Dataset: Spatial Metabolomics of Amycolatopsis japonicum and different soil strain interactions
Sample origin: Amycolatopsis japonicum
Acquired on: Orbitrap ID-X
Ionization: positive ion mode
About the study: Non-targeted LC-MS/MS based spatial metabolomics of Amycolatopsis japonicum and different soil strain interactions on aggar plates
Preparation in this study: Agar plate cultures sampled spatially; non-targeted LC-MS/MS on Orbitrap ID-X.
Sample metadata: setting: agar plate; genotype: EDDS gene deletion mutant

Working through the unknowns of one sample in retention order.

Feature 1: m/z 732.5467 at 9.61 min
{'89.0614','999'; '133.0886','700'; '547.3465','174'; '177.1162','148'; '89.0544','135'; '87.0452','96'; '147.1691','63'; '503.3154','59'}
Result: The ion is C36H78NO13+. This scan alone may not settle the call. Some main peaks are unassigned, so the spectrum may be mixed.

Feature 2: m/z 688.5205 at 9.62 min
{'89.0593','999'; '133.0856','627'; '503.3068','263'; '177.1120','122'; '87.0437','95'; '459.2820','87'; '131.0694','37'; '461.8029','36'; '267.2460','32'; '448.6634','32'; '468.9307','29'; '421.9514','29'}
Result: Ion C34H74NO12+, likely [M+NH4]+ of C34H70O12; structure open. Likely class: Organooxygen compounds. Estimated probability 0.88.
Possible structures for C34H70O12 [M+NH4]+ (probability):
- 36% CCCCCCCCCCCCOCCOCCOCCOCCOCCOCCOCCOCCOCCOCCOCCO
- 4% CCCCCCCCCCC(C)OCCOCCOCCOCCOCCOCCOCCOCCOCCOCCOCCO (in silico)
- 60% not listed

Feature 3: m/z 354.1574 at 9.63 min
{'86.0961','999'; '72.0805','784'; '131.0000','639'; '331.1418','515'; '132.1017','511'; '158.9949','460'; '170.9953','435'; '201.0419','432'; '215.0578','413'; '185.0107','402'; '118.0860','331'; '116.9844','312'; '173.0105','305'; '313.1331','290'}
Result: Reads as metal adduct ion. Estimated probability 0.54.

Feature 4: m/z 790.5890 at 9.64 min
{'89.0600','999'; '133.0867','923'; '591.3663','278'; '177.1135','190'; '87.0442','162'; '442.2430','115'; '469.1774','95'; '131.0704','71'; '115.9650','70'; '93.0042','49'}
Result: Best ion formula, uncertain: C39H84NO14+. This spectrum alone may not be enough to confirm it. Estimated probability 0.62.
Possible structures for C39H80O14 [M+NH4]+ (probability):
- 14% CCCCCCCCCCCCCOCCOCCOCCOCCOCCOCCOCCOCCOCCOCCOCCOCCOCCO
- 3% CC(C)CCCCCCCCCCOCCOCCOCCOCCOCCOCCOCCOCCOCCOCCOCCOCCOCCO
- 83% not listed

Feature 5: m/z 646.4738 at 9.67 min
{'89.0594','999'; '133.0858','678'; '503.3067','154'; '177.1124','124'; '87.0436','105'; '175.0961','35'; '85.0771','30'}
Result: [M+NH4]+ of C31H64O12; best candidate, uncertain: CCCCCCCCCOCCOCCOCCOCCOCCOCCOCCOCCOCCOCCOCCO. Likely class: Organooxygen compounds. Estimated probability 0.68.
Possible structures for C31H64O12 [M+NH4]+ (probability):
- 68% CCCCCCCCCOCCOCCOCCOCCOCCOCCOCCOCCOCCOCCOCCO
- 32% not listed

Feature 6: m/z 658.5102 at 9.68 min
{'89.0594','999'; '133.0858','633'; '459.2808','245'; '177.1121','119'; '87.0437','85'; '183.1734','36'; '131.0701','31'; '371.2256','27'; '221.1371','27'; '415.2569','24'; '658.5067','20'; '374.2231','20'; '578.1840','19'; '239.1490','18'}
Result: Ion C33H72NO11+, likely [M+NH4]+ of C33H68O11; structure open. Likely class: Organooxygen compounds. Estimated probability 0.78.
Possible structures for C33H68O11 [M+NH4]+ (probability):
- 23% C13-Alcohol-10-ethoxylate, CCCCCCCCCCCCCOCCOCCOCCOCCOCCOCCOCCOCCOCCOCCO
- 20% CCCCCCCCCCCC(C)OCCOCCOCCOCCOCCOCCOCCOCCOCCOCCO
- 5% CC(C)CCCCCCCCCCOCCOCCOCCOCCOCCOCCOCCOCCOCCOCCO
- 52% not listed

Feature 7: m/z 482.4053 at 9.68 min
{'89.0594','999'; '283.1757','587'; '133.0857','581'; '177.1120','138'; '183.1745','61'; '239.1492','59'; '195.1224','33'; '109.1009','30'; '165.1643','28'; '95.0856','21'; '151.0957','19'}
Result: Ion C25H56NO7+, likely [M+NH4]+ of C25H52O7; structure open. Likely class: Organooxygen compounds. Estimated probability 0.88.
Possible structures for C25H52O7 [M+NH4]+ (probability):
- 27% CCCCCCCCCCCCCOCCOCCOCCOCCOCCOCCO
- 8% CCCCCCCCCCCC(C)OCCOCCOCCOCCOCCOCCO (in silico)
- 65% not listed

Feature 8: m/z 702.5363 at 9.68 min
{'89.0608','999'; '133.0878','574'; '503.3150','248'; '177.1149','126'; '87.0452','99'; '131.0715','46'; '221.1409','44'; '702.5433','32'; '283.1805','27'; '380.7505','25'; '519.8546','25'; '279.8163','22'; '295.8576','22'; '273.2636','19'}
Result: Best ion formula, uncertain: C35H76NO12+.

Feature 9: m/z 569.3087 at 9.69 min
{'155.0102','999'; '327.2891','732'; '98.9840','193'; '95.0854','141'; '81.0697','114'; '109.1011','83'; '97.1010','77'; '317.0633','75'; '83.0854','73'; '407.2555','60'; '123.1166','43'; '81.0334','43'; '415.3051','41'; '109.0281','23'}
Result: Tentatively the lipid LPI 17:0 (C26H51O12P, [M+H-H2O]+). Estimated probability 0.61.

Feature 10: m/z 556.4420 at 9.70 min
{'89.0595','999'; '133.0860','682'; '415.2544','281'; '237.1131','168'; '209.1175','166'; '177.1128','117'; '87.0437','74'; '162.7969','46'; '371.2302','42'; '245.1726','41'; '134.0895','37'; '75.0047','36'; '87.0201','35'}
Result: Tentatively Octaethylene glycol monododecyl ether, CCCCCCCCCCCCOCCOCCOCCOCCOCCOCCOCCOCCO or a related isomer (C28H58O9, [M+NH4]+). Likely class: Organooxygen compounds. Estimated probability 0.68.
Possible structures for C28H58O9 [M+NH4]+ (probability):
- 68% Octaethylene glycol monododecyl ether, CCCCCCCCCCCCOCCOCCOCCOCCOCCOCCOCCOCCO
- 32% not listed

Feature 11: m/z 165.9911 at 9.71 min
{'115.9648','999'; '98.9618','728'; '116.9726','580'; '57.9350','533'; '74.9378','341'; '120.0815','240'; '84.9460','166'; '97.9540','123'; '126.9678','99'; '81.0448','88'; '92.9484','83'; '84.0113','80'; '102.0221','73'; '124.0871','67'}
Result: Reads as inorganic or metal-containing ion. Estimated probability 0.80.

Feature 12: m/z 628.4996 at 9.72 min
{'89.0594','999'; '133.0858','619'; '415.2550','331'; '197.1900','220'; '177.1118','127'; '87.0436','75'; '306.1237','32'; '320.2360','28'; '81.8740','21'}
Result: Tentatively CCCCCCCCCCCCCCOCCOCCOCCOCCOCCOCCOCCOCCOCCO or a related isomer (C32H66O10, [M+NH4]+). Likely class: Organooxygen compounds. Estimated probability 0.65.
Possible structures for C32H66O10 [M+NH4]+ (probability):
- 65% CCCCCCCCCCCCCCOCCOCCOCCOCCOCCOCCOCCOCCOCCO
- 35% not listed

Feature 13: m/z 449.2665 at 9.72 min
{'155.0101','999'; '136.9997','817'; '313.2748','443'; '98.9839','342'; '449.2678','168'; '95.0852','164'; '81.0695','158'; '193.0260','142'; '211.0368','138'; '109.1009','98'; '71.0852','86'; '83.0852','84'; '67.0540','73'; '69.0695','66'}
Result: Low-mass fragments fit 109.1009 C8H13+, 95.0852 C7H11+, 81.0695 C6H9+. No formula scored well. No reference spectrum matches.

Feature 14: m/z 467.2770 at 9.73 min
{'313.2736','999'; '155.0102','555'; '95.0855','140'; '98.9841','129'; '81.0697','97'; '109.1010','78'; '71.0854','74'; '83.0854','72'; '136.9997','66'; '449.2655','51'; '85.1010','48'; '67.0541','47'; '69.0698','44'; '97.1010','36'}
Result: Best ion formula, uncertain: C22H44O8P+. Likely class: Glycerophospholipids. Estimated probability 0.68.

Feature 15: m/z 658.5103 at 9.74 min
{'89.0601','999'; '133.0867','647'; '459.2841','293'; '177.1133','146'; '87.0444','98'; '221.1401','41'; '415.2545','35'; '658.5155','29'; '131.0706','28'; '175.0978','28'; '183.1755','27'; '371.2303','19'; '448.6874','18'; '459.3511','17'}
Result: The ion is C33H72NO11+. Likely class: Organooxygen compounds. This scan alone may not settle the call. Estimated probability 0.91.
Possible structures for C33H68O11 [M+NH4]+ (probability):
- 17% CCCCCCCCCCCC(C)OCCOCCOCCOCCOCCOCCOCCOCCOCCOCCO
- 13% C13-Alcohol-10-ethoxylate, CCCCCCCCCCCCCOCCOCCOCCOCCOCCOCCOCCOCCOCCOCCO
- 70% not listed

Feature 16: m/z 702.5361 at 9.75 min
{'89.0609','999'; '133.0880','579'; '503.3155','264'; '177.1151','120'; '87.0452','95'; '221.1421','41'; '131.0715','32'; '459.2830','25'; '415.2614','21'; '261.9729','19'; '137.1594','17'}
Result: Best ion formula, uncertain: C35H76NO12+.

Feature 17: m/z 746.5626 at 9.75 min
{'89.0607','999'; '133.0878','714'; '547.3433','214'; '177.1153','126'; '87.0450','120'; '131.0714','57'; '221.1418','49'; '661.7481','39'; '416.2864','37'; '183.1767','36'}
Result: Best ion formula, uncertain: C37H80NO13+. This scan alone may not settle the call.

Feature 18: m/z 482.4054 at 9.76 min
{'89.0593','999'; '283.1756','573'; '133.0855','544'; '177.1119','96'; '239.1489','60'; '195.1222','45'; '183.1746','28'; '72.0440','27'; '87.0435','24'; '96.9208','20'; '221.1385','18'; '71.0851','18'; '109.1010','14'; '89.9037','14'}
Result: Ion C25H56NO7+, likely [M+NH4]+ of C25H52O7; structure open. Likely class: Organooxygen compounds. Estimated probability 0.88.
Possible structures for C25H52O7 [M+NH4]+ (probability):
- 27% CCCCCCCCCCCCCOCCOCCOCCOCCOCCOCCO
- 8% CCCCCCCCCCCC(C)OCCOCCOCCOCCOCCOCCO (in silico)
- 65% not listed

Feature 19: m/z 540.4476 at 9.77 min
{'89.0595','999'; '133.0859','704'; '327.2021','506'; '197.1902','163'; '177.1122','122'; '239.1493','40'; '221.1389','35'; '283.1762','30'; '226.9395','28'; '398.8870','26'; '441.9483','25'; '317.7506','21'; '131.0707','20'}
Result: Tentatively CCCCCCCCCCCCCCOCCOCCOCCOCCOCCOCCOCCO or a related isomer (C28H58O8, [M+NH4]+). Likely class: Organooxygen compounds. Estimated probability 0.60.
Possible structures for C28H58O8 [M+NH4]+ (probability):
- 60% CCCCCCCCCCCCCCOCCOCCOCCOCCOCCOCCOCCO
- 40% not listed

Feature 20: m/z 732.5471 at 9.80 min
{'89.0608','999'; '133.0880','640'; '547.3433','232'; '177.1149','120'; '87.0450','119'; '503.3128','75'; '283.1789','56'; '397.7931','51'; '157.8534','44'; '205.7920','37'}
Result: The ion is C36H78NO13+. This scan alone may not settle the call.

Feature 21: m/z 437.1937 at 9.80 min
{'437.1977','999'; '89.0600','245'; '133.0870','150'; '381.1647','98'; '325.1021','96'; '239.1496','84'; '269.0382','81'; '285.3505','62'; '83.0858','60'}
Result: Low-mass fragments fit 89.0600 C4H9O2+, 83.0858 C6H11+. Commonly read as 89.0600 (polyethylene glycol unit), though other structures fit. No formula scored well. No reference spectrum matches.

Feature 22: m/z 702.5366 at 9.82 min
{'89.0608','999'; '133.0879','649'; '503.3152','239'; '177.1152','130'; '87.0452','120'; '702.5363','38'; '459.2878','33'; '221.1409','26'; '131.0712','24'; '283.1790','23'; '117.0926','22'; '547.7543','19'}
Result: Best ion formula, uncertain: C35H76NO12+.

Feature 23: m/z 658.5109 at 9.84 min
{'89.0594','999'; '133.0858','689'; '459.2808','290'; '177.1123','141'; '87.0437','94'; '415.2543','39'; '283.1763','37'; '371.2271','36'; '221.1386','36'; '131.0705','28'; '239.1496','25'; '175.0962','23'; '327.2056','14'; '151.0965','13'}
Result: Ion C33H72NO11+, likely [M+NH4]+ of C33H68O11; structure open. Likely class: Organooxygen compounds. Estimated probability 0.78.
Possible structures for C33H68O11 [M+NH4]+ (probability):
- 23% C13-Alcohol-10-ethoxylate, CCCCCCCCCCCCCOCCOCCOCCOCCOCCOCCOCCOCCOCCOCCO
- 20% CCCCCCCCCCCC(C)OCCOCCOCCOCCOCCOCCOCCOCCOCCOCCO
- 5% CC(C)CCCCCCCCCCOCCOCCOCCOCCOCCOCCOCCOCCOCCOCCO
- 52% not listed

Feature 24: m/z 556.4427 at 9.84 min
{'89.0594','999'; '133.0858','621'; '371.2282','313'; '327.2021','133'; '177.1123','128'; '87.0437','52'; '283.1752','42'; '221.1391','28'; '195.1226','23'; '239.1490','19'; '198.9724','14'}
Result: [M+NH4]+ of C28H58O9; probably Octaethylene glycol monododecyl ether, CCCCCCCCCCCCOCCOCCOCCOCCOCCOCCOCCOCCO or a near isomer. Likely class: Organooxygen compounds. Estimated probability 0.71.
Possible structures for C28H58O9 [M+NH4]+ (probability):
- 71% Octaethylene glycol monododecyl ether, CCCCCCCCCCCCOCCOCCOCCOCCOCCOCCOCCOCCO
- 29% not listed

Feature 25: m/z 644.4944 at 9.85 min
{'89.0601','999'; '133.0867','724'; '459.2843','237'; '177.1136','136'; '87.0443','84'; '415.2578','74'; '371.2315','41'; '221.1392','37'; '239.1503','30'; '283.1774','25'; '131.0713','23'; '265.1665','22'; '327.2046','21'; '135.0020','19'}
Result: Tentatively CCCCCCCCCCCCOCCOCCOCCOCCOCCOCCOCCOCCOCCOCCO or a related isomer (C32H66O11, [M+NH4]+). Likely class: Organooxygen compounds. This scan alone may not settle the call. Estimated probability 0.55.
Possible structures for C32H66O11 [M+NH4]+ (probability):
- 55% CCCCCCCCCCCCOCCOCCOCCOCCOCCOCCOCCOCCOCCOCCO
- 45% not listed

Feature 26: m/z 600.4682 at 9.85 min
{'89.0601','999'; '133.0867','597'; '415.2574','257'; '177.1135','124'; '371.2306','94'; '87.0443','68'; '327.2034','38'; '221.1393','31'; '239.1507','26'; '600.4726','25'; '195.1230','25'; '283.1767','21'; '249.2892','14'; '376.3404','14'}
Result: Tentatively Polidocanol, CCCCCCCCCCCCOCCOCCOCCOCCOCCOCCOCCOCCOCCO or a related isomer (C30H62O10, [M+NH4]+). This scan alone may not settle the call. Estimated probability 0.64.
Possible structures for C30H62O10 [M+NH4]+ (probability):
- 18% Polidocanol, CCCCCCCCCCCCOCCOCCOCCOCCOCCOCCOCCOCCOCCO
- 82% not listed

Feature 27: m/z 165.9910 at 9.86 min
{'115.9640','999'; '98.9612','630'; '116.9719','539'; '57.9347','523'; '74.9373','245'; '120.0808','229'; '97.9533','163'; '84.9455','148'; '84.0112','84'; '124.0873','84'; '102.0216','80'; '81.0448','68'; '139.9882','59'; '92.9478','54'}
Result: Reads as inorganic or metal-containing ion. Estimated probability 0.80.

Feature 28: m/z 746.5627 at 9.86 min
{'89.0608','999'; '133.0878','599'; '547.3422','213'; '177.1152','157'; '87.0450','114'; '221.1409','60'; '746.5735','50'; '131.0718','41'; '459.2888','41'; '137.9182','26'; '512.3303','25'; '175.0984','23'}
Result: Best ion formula, uncertain: C37H80NO13+. This scan alone may not settle the call.

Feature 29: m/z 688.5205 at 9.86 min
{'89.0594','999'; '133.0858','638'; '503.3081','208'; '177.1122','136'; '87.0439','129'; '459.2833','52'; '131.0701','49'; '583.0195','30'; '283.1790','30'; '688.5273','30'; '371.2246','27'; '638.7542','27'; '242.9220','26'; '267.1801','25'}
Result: Ion C34H74NO12+, likely [M+NH4]+ of C34H70O12; structure open. Likely class: Organooxygen compounds. Estimated probability 0.89.
Possible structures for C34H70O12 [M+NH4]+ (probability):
- 36% CCCCCCCCCCCCOCCOCCOCCOCCOCCOCCOCCOCCOCCOCCOCCO
- 4% CCCCCCCCCCC(C)OCCOCCOCCOCCOCCOCCOCCOCCOCCOCCOCCO (in silico)
- 60% not listed
